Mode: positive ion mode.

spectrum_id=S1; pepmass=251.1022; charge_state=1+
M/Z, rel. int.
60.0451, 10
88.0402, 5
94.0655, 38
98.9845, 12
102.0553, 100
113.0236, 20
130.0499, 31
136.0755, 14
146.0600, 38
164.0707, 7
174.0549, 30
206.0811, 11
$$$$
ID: Tentatively methyl 4-(2-aminophenyl)-2-formamido-4-oxobutanoate, COC(=O)C(CC(=O)c1ccccc1N)NC=O or a related isomer (C12H14N2O4, [M+H]+). Elutes at 7.7 min.
Chance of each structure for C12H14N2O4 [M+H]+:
- methyl 4-(2-aminophenyl)-2-formamido-4-oxobutanoate, COC(=O)C(CC(=O)c1ccccc1N)NC=O: 0.34
- not listed: 0.66
Peak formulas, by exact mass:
- 206.0811: C11H12NO3+ (loss of CH3NO)
- 174.0549: C10H8NO2+ (loss of C2H7NO2)
- 164.0707: C9H10NO2+ (loss of C3H5NO2)
- 146.0600: C9H8NO+
- 136.0755: C8H10NO+
- 130.0499: C5H8NO3+
- 113.0236: C5H5O3+
- 102.0553: C4H8NO2+
- 94.0655: C6H8N+
- 88.0402: C3H6NO2+
- 60.0451: C2H6NO+

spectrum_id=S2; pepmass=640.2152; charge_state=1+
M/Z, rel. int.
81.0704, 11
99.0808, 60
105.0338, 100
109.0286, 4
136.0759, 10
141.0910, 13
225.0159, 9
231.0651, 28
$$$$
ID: Fragments with one fitting formula: 136.0759 C8H10NO+, 99.0808 C6H11O+, 81.0704 C6H9+. No formula scored well. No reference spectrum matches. Elutes at 7.9 min.

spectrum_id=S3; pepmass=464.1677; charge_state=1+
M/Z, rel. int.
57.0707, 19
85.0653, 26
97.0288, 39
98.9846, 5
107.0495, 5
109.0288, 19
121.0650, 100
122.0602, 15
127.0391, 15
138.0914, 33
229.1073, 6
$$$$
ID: Tentatively CC(C)CC(=O)OC1C(Oc2ccc(CCN)cc2)OC(CO)C(O)C1OP(=O)(O)O or a related isomer (C19H30NO10P, [M+H]+). Elutes at 7.9 min.
Chance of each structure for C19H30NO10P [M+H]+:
- CC(C)CC(=O)OC1C(Oc2ccc(CCN)cc2)OC(CO)C(O)C1OP(=O)(O)O: 0.21
- CCC(C)C(=O)OC1C(Oc2ccc(CCN)cc2)OC(CO)C(O)C1OP(=O)(O)O: 0.09
- not listed: 0.70
Peak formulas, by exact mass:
- 229.1073: C11H17O5+
- 138.0914: C8H12NO+
- 127.0391: C6H7O3+
- 122.0602: C7H8NO+
- 121.0650: C8H9O+
- 109.0288: C6H5O2+
- 107.0495: C7H7O+
- 98.9846: H4O4P+
- 97.0288: C5H5O2+
- 85.0653: C5H9O+
- 57.0707: C4H9+

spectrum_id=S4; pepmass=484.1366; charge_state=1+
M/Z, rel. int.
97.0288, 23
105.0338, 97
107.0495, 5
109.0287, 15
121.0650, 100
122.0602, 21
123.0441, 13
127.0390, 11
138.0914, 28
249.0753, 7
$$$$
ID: Fragments with one fitting formula: 122.0602 C7H8NO+, 121.0650 C8H9O+, 109.0287 C6H5O2+, 97.0288 C5H5O2+. Candidate ion formulas, none certain: C26H23NNaO7+ (94% of fragment height); C21H27NO10P+ (98% of fragment height). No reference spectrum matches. Elutes at 8.0 min.

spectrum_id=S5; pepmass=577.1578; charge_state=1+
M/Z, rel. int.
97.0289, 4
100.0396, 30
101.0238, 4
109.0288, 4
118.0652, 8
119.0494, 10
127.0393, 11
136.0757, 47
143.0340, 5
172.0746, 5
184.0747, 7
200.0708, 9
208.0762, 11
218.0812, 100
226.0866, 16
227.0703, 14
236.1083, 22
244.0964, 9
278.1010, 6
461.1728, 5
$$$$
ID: Fragments with one fitting formula: 127.0393 C6H7O3+, 118.0652 C8H8N+, 100.0396 C4H6NO2+. No formula scored well. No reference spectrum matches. Elutes at 8.0 min.

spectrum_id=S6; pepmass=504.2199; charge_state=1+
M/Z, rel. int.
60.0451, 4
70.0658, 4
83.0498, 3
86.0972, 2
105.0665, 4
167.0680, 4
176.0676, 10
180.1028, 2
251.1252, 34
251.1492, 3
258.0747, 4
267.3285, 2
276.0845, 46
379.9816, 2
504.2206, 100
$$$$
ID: Fragments with one fitting formula: 105.0665 C3H9N2O2+, 83.0498 C5H7O+, 70.0658 C4H8N+, 60.0451 C2H6NO+. Candidate ion formulas, none certain: C22H30N7O7+ (84% of fragment height). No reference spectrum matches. Elutes at 8.0 min.

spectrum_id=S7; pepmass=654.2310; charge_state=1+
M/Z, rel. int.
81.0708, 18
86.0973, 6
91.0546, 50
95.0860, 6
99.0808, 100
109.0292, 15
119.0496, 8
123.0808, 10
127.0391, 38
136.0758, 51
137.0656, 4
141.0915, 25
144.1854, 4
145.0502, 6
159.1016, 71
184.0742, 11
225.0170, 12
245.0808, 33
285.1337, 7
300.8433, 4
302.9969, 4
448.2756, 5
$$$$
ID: Fragments with one fitting formula: 145.0502 C6H9O4+, 141.0915 C8H13O2+, 123.0808 C8H11O+, 109.0292 C6H5O2+, 99.0808 C6H11O+, 95.0860 C7H11+, 91.0546 C7H7+, 86.0973 C5H12N+, 81.0708 C6H9+. Often a marker: 91.0546 (benzyl or tropylium); isomers are possible. No formula scored well. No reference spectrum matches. Elutes at 8.2 min.

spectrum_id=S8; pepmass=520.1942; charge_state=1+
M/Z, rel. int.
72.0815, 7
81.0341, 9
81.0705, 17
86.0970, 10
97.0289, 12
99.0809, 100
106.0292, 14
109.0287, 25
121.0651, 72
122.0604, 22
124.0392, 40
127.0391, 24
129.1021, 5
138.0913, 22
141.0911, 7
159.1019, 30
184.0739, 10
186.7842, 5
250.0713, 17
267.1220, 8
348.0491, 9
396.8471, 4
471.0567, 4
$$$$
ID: Fragments with one fitting formula: 159.1019 C8H15O3+, 127.0391 C6H7O3+, 122.0604 C7H8NO+, 121.0651 C8H9O+, 109.0287 C6H5O2+, 99.0809 C6H11O+, 97.0289 C5H5O2+, 86.0970 C5H12N+, 81.0705 C6H9+, 81.0341 C5H5O+, 72.0815 C4H10N+. Candidate ion formulas, none certain: C27H31NNaO8+ (97% of fragment height). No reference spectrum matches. Elutes at 8.2 min.

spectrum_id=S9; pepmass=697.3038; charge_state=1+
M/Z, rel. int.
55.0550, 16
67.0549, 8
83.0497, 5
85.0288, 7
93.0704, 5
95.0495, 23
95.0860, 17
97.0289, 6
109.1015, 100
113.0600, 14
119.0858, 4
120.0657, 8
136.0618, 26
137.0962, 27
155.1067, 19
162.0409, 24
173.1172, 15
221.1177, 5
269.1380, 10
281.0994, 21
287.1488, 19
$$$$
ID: Fragments with one fitting formula: 120.0657 C4H10NO3+, 113.0600 C6H9O2+, 109.1015 C8H13+, 97.0289 C5H5O2+, 95.0860 C7H11+, 95.0495 C6H7O+, 93.0704 C7H9+, 85.0288 C4H5O2+, 67.0549 C5H7+, 55.0550 C4H7+. No formula scored well. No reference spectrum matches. Elutes at 8.2 min.

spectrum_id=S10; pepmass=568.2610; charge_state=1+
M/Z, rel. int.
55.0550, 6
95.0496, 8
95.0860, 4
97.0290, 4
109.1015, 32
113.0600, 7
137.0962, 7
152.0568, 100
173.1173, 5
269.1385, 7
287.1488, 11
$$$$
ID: Fragments with one fitting formula: 113.0600 C6H9O2+, 109.1015 C8H13+, 95.0496 C6H7O+, 55.0550 C4H7+. No formula scored well. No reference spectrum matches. Elutes at 8.3 min.

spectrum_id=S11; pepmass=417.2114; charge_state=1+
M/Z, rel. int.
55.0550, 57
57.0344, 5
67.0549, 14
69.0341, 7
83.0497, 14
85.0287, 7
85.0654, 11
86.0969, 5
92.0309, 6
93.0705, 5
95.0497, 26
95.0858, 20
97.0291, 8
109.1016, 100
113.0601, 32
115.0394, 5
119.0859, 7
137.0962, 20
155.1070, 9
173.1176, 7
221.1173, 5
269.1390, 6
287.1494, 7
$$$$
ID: Ion formula probably C20H33O9+. Elutes at 8.3 min.
Peak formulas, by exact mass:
- 287.1494: C14H23O6+
- 269.1390: C14H21O5+
- 221.1173: C13H17O3+
- 173.1176: C9H17O3+
- 155.1070: C9H15O2+
- 137.0962: C9H13O+
- 119.0859: C9H11+
- 115.0394: C5H7O3+
- 113.0601: C6H9O2+
- 109.1016: C8H13+
- 97.0291: C5H5O2+
- 95.0858: C7H11+
- 95.0497: C6H7O+
- 93.0705: C7H9+
- 85.0654: C5H9O+
- 85.0287: C4H5O2+
- 83.0497: C5H7O+
- 69.0341: C4H5O+
- 67.0549: C5H7+
- 57.0344: C3H5O+
- 55.0550: C4H7+

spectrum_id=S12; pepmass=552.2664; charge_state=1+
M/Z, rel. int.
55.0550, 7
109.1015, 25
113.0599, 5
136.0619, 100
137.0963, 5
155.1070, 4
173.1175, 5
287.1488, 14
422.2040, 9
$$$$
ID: Fragments with one fitting formula: 113.0599 C6H9O2+, 109.1015 C8H13+, 55.0550 C4H7+. No formula scored well. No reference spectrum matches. Elutes at 8.3 min.

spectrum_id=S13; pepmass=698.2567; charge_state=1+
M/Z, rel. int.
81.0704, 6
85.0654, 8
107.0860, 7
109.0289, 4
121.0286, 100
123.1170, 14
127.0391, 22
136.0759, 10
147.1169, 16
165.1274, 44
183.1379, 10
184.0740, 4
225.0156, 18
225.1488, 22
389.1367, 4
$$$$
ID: Fragments with one fitting formula: 147.1169 C11H15+, 136.0759 C8H10NO+, 127.0391 C6H7O3+, 123.1170 C9H15+, 107.0860 C8H11+, 85.0654 C5H9O+, 81.0704 C6H9+. No formula scored well. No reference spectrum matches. Elutes at 8.3 min.

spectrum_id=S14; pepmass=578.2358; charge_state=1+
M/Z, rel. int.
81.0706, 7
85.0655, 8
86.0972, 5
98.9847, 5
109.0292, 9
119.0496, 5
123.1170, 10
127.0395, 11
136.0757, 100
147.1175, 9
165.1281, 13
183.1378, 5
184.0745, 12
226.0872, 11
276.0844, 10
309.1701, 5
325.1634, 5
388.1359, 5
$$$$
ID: Fragments with one fitting formula: 165.1281 C11H17O+, 147.1175 C11H15+, 127.0395 C6H7O3+, 123.1170 C9H15+, 109.0292 C6H5O2+, 85.0655 C5H9O+, 81.0706 C6H9+. Candidate ion formulas, none certain: C30H37NNaO9+ (93% of fragment height). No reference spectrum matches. Elutes at 8.3 min.

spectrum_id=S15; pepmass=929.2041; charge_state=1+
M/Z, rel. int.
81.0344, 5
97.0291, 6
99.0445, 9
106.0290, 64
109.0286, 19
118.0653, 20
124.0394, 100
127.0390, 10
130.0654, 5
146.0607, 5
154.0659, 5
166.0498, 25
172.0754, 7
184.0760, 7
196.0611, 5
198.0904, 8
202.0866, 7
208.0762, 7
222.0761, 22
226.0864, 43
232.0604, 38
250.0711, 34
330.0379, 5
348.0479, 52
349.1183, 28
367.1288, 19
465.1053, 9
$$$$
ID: Fragments with one fitting formula: 130.0654 C9H8N+, 118.0653 C8H8N+, 109.0286 C6H5O2+, 99.0445 C5H7O2+, 97.0291 C5H5O2+, 81.0344 C5H5O+. No formula scored well. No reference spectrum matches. Elutes at 8.3 min.

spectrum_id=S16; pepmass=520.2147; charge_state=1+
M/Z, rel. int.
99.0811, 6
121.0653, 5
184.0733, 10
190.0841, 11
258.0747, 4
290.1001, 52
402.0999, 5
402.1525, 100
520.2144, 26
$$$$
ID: Fragments with one fitting formula: 121.0653 C8H9O+, 99.0811 C6H11O+. No formula scored well. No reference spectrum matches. Elutes at 8.4 min.

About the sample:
Organism or sample type: Caenorhabditis elegans
MS platform: Q Exactive HF
Preparation in this study: Methanol extraction of lyophilized worm pellets or spent medium; Vanquish UHPLC, Hypersil GOLD C18, water-acetonitrile with 0.1% formic acid; Q Exactive HF, positive mode, MS2 acquisition.
Genotype: wild type (N2)
Method: MS2 acquisition: inc1
Material: worm body (endo-metabolome)
Title: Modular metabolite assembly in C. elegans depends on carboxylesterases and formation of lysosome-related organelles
